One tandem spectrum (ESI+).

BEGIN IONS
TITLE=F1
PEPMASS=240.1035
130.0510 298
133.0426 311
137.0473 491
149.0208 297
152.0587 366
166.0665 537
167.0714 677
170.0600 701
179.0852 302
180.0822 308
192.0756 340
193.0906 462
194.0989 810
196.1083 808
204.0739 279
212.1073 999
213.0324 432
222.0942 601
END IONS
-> Precursor loses CH2O2 to 194.0989, C2H4O2 to 180.0822. Eluted at 0.7 min.

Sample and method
Organism: Mus musculus
Mass spectrometer: impact
Extract: methanol-water (1:1)
Method: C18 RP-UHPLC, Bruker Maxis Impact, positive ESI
Health: healthy
Material: caecum tissue
Title: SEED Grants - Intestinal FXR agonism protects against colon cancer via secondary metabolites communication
Keywords: SEED Grants, Mouse, GNPS, Metabolomics
Accession: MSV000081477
